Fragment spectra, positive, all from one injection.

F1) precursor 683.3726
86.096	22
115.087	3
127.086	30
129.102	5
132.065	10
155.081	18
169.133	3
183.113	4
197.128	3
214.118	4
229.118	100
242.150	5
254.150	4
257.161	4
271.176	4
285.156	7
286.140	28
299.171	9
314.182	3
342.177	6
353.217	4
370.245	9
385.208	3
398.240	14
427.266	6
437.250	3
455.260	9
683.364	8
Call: Ion C30H51N8O10+, likely [M+H]+ of C30H50N8O10; structure open. This scan alone may not settle the call. Estimated probability 0.87. RT 3.1 min.
Peaks: 299.171 C13H23N4O4+; 286.140 C12H20N3O5+; 285.156 C12H21N4O4+; 242.150 C11H20N3O3+; 229.118 C10H17N2O4+; 155.081 C7H11N2O2+; 132.065 C5H10NO3+; 129.102 C6H13N2O+; 127.086 C6H11N2O+; 86.096 C5H12N+

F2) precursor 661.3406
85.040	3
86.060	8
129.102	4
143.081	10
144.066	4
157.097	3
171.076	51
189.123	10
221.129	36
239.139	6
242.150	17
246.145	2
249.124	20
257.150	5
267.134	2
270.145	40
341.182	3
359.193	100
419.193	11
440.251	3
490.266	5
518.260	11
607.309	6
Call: Small ions: 171.076 C7H11N2O3+, 143.081 C6H11N2O2+, 86.060 C4H8NO+. Candidate ion formulas, none certain: C28H49N6O12+ (score 0.48, explains 100%). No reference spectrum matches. RT 3.2 min.

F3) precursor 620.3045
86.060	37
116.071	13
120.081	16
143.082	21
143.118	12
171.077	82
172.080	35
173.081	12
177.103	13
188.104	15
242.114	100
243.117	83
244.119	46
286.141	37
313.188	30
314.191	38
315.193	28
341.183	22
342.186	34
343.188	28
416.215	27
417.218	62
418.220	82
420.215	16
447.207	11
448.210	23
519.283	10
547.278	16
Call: Tentative composition C28H42N7O9+. This ion alone may not settle the call. Estimated probability 0.85. RT 3.1 min.
Peaks: 547.278 C27H39N4O8+ loss of CH3N3O; 519.283 C26H39N4O7+; 416.215 C17H30N5O7+; 343.188 C17H23N6O2+; 341.183 C15H25N4O5+; 315.193 C16H23N6O+; 314.191 C23H24N+; 313.188 C14H25N4O4+; 243.117 C19H15+; 188.104 C7H14N3O3+; 177.103 C10H13N2O+; 171.077 C7H11N2O3+; 143.118 C7H15N2O+; 143.082 C6H11N2O2+; 120.081 C8H10N+; 116.071 C5H10NO2+; 86.060 C4H8NO+

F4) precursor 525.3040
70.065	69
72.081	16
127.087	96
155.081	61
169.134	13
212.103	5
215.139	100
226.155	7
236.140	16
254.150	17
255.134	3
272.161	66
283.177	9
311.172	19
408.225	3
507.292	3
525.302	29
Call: Tentative composition C24H41N6O7+. Estimated probability 0.72. RT 3.2 min.
Peaks: 525.302 C24H41N6O7+ precursor; 311.172 C14H23N4O4+; 283.177 C13H23N4O3+; 272.161 C12H22N3O4+; 254.150 C12H20N3O3+; 236.140 C12H18N3O2+; 226.155 C11H20N3O2+; 215.139 C10H19N2O3+; 212.103 C9H14N3O3+; 169.134 C9H17N2O+; 155.081 C7H11N2O2+; 127.087 C6H11N2O+; 72.081 C4H10N+; 70.065 C4H8N+

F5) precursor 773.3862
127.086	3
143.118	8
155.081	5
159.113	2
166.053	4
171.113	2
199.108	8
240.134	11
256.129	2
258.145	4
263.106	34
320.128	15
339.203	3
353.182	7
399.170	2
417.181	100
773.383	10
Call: Small ions: 155.081 C7H11N2O2+, 143.118 C7H15N2O+. No confident formula. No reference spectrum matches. RT 3.2 min.

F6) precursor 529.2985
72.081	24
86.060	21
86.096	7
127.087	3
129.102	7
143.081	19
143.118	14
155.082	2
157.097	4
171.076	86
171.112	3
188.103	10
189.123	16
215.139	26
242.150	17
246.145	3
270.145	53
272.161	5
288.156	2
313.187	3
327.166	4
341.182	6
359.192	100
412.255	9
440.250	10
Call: Ion C23H41N6O8+, likely [M+H]+ of C23H40N6O8; structure open. Class: Carboxylic acids and derivatives. Estimated probability 0.89. RT 3.2 min.
Peaks: 440.250 C20H34N5O6+ loss of C3H7NO2; 412.255 C19H34N5O5+; 359.192 C15H27N4O6+; 341.182 C15H25N4O5+; 327.166 C14H23N4O5+; 272.161 C12H22N3O4+; 270.145 C12H20N3O4+; 242.150 C11H20N3O3+; 215.139 C10H19N2O3+; 189.123 C8H17N2O3+; 188.103 C7H14N3O3+; 171.076 C7H11N2O3+; 157.097 C7H13N2O2+; 143.118 C7H15N2O+; 143.081 C6H11N2O2+; 129.102 C6H13N2O+; 86.096 C5H12N+; 86.060 C4H8NO+; 72.081 C4H10N+

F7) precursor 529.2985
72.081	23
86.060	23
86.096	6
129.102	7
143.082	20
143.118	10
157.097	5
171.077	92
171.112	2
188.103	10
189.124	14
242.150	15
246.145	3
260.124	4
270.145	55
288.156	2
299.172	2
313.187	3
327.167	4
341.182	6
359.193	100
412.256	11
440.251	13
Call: Ion C23H41N6O8+, likely [M+H]+ of C23H40N6O8; structure open. Class: Carboxylic acids and derivatives. Estimated probability 0.89. RT 3.1 min.
Peaks: 440.251 C20H34N5O6+ loss of C3H7NO2; 412.256 C19H34N5O5+; 359.193 C15H27N4O6+; 341.182 C15H25N4O5+; 327.167 C14H23N4O5+; 270.145 C12H20N3O4+; 260.124 C10H18N3O5+; 242.150 C11H20N3O3+; 189.124 C8H17N2O3+; 188.103 C7H14N3O3+; 171.077 C7H11N2O3+; 157.097 C7H13N2O2+; 143.118 C7H15N2O+; 143.082 C6H11N2O2+; 129.102 C6H13N2O+; 86.096 C5H12N+; 86.060 C4H8NO+; 72.081 C4H10N+

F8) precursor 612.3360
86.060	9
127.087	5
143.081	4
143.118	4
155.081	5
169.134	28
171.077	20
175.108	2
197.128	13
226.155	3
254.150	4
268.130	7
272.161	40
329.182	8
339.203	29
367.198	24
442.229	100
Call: Tentative composition C27H46N7O9+. Estimated probability 0.60. RT 3.1 min.
Peaks: 442.229 C19H32N5O7+; 272.161 C12H22N3O4+; 268.130 C12H18N3O4+; 254.150 C12H20N3O3+; 197.128 C10H17N2O2+; 171.077 C7H11N2O3+; 169.134 C9H17N2O+; 155.081 C7H11N2O2+; 143.081 C6H11N2O2+; 127.087 C6H11N2O+; 86.060 C4H8NO+

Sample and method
Sample origin: Burkholderia
MS platform: Orbitrap ID-X
Extract: butanol
Method: Orbitrap ID-X LC-MS/MS
Medium: 2S4G
Dataset: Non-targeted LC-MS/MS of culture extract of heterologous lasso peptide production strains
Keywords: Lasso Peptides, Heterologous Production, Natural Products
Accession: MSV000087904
